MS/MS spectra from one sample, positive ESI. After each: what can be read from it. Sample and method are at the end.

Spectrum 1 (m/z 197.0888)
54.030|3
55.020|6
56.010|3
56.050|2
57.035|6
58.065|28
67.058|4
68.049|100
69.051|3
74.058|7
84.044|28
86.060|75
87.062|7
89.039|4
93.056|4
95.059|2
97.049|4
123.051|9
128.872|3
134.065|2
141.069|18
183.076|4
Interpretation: C9H13N2O3+; most likely C9H12N2O3 as [M+H]+. No structure assigned. It comes off at 0.8 min.
Assigned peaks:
  m/z 86.060 C4H8NO+
  m/z 84.044 C4H6NO+
  m/z 68.049 C4H6N+
  m/z 58.065 C3H8N+
Chance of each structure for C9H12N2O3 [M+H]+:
  0.04 C=CCN1C(=O)N2CCCC2(O)C1=O
  0.03 C=CCN1C(=O)C2CC(O)CN2C1=O (in silico)
  0.03 C=CC1NC(=O)C2CC(O)CN2C1=O (in silico)
  0.03 O=C1C2CC(O)CN2C(=O)N1C1CC1 (in silico)
  0.87 something else

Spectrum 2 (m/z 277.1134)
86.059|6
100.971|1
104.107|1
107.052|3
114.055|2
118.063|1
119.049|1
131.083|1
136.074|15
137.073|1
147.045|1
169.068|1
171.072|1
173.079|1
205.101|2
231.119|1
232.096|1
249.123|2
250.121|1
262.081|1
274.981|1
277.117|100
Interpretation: By mass alone: 114.055 C5H8NO2+, 104.107 C5H14NO+, 86.059 C4H8NO+. It comes off at 0.8 min.

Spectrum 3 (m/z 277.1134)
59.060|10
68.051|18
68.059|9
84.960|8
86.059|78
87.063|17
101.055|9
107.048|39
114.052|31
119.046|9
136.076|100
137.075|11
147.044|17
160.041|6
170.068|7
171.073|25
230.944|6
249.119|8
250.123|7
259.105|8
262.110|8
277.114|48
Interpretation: By mass alone: 86.059 C4H8NO+, 59.060 C2H7N2+. Tentative formulas, best first: C9H17N4O6+ (66% of fragment height). It comes off at 0.8 min.

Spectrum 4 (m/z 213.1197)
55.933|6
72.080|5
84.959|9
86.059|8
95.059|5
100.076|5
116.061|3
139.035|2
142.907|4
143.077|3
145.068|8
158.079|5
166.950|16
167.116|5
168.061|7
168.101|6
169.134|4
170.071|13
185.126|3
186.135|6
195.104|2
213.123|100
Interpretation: Losses from the precursor: CO to 185.126, C2H7N to 168.061. By mass alone: 86.059 C4H8NO+, 72.080 C4H10N+. It comes off at 0.8 min.

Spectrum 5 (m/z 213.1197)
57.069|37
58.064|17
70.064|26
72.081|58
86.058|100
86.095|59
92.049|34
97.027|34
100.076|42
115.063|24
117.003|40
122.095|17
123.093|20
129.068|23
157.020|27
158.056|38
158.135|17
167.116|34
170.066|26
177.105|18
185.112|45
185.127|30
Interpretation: By mass alone: 86.095 C5H12N+, 86.058 C4H8NO+, 72.081 C4H10N+, 70.064 C4H8N+, 58.064 C3H8N+, 57.069 C4H9+. Often a marker: 86.095 (leucine or isoleucine immonium), 70.064 (proline immonium); isomers are possible. It comes off at 0.8 min.

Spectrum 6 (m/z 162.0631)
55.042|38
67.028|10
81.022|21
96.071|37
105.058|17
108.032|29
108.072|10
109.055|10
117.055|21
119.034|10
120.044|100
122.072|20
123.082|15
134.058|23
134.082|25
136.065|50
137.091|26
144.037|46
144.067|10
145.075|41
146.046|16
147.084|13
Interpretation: Losses from the precursor: 3 H2O to 108.032. By mass alone: 67.028 C3H3N2+. It comes off at 0.9 min.

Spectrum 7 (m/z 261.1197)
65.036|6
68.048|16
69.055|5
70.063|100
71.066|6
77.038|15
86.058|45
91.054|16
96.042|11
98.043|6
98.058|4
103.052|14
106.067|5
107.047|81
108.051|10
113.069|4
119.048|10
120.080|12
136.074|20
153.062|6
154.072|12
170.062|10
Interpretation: C14H17N2O3+; most likely C14H16N2O3 as [M+H]+. No structure assigned. This scan alone may not settle the call. It comes off at 0.9 min.
Assigned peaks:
  m/z 136.074 C8H10NO+
  m/z 120.080 C8H10N+
  m/z 119.048 C8H7O+
  m/z 113.069 C5H9N2O+
  m/z 98.058 C5H8NO+
  m/z 91.054 C7H7+
  m/z 77.038 C6H5+
  m/z 70.063 C4H8N+
  m/z 68.048 C4H6N+
Chance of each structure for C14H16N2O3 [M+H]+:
  0.23 cyclo(Phe-4-Hyp), O=C1C(Cc2ccccc2)N=C(O)C2CC(O)CN12
  0.17 cyclo(-L-Phe-D-6-Hyp), O=C1C(Cc2ccccc2)N=C(O)C2(O)CCCN12
  0.07 3S-hydroxylcyclo(S-Pro-S-Phe), O=C1NC(Cc2ccccc2)C(=O)N2C(O)CCC12
  0.07 O=C1NC(Cc2ccccc2)C(=O)N2CCC(O)C12
  0.46 something else

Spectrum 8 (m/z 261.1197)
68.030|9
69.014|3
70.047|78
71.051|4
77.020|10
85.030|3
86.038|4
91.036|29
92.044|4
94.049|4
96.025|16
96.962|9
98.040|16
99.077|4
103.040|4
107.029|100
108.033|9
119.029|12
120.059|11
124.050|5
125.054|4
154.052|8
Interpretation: Tentative composition C14H17N2O3+. This scan alone may not settle the call. Some main peaks are unassigned, so the spectrum may be mixed. It comes off at 1.0 min.

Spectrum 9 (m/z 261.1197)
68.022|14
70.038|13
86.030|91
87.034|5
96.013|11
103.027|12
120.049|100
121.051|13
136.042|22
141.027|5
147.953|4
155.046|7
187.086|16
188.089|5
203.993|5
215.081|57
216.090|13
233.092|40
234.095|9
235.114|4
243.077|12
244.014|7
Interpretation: The ion is C14H17N2O3+. It comes off at 1.0 min.

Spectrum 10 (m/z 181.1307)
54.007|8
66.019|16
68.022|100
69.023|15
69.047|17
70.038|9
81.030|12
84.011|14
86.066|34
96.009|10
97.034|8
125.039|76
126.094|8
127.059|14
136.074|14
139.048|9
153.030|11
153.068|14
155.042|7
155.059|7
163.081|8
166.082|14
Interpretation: Losses from the precursor: C2H7N to 136.074. It comes off at 1.0 min.

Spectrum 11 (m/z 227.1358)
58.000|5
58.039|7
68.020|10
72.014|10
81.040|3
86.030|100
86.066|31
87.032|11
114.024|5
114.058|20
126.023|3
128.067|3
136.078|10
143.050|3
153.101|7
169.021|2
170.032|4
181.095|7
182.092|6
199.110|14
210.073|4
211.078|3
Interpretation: Tentative composition C11H19N2O3+. This scan alone may not settle the call. Some main peaks are unassigned, so the spectrum may be mixed. It comes off at 1.0 min.

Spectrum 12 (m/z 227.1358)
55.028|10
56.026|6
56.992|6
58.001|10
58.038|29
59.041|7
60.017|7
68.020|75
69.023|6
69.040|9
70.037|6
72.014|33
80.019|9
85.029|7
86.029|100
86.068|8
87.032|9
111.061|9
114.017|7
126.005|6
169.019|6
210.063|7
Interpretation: Tentative composition C11H19N2O3+. This scan alone may not settle the call. Some main peaks are unassigned, so the spectrum may be mixed. It comes off at 1.0 min.

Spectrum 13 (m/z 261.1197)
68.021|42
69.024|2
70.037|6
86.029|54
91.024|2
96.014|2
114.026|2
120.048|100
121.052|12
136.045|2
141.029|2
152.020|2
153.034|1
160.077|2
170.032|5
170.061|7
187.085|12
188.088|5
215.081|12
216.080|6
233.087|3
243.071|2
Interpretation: Tentative composition C14H17N2O3+. This scan alone may not settle the call. Some main peaks are unassigned, so the spectrum may be mixed. It comes off at 1.0 min.

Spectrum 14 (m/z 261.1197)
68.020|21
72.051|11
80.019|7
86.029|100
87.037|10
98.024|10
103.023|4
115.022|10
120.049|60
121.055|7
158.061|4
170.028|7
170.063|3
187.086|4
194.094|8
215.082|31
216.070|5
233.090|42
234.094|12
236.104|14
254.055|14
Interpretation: The ion is C14H17N2O3+. It comes off at 1.0 min.

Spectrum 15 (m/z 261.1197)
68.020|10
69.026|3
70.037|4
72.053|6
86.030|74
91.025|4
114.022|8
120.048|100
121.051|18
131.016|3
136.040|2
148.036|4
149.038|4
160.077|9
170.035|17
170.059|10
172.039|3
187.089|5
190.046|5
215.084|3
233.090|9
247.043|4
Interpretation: The ion is C14H17N2O3+. This scan alone may not settle the call. Some main peaks are unassigned, so the spectrum may be mixed. It comes off at 1.0 min.

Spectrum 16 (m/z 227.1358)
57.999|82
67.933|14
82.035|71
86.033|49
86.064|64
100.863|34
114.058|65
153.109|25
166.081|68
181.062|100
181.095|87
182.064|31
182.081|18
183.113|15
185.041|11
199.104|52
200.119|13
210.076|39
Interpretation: Tentative composition C11H19N2O3+. This scan alone may not settle the call. It comes off at 1.0 min.

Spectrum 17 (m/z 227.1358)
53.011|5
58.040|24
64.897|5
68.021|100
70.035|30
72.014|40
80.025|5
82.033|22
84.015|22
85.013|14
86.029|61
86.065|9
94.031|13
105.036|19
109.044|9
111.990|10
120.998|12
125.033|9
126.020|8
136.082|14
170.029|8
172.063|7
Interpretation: Tentative composition C11H19N2O3+. This scan alone may not settle the call. Some main peaks are unassigned, so the spectrum may be mixed. It comes off at 1.0 min.

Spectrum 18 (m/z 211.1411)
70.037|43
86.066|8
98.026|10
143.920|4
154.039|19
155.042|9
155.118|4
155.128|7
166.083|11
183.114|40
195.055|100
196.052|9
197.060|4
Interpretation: Tentative composition C11H19N2O2+. This scan alone may not settle the call. It comes off at 1.1 min.

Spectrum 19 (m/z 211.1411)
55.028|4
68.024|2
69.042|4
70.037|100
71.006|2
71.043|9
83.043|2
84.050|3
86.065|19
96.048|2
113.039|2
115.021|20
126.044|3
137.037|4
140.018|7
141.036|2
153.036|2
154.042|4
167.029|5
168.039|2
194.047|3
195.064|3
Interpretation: The ion is C11H19N2O2+. This scan alone may not settle the call. Some main peaks are unassigned, so the spectrum may be mixed. It comes off at 1.1 min.

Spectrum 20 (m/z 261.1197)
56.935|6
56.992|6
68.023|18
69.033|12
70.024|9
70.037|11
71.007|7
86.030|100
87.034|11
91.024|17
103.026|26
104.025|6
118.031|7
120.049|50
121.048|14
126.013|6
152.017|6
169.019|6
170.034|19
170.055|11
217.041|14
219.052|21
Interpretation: The ion is C14H17N2O3+. This scan alone may not settle the call. Some main peaks are unassigned, so the spectrum may be mixed. It comes off at 1.1 min.

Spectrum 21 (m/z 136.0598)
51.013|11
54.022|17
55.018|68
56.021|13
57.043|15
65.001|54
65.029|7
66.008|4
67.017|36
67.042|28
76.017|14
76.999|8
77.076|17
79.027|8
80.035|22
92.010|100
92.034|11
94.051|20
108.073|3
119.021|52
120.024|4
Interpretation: Tentative composition C5H6N5+. This scan alone may not settle the call. It comes off at 1.2 min.
Assigned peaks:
  m/z 79.027 C4H3N2+ (loss of CH3N3)

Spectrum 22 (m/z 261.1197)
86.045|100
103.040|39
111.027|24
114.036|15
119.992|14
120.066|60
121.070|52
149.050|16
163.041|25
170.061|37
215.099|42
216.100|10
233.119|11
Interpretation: Tentative composition C14H17N2O3+. This scan alone may not settle the call. It comes off at 1.2 min.

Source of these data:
Sample origin: Antarctic bacteria
Acquired on: Agilent QTOF
Preparation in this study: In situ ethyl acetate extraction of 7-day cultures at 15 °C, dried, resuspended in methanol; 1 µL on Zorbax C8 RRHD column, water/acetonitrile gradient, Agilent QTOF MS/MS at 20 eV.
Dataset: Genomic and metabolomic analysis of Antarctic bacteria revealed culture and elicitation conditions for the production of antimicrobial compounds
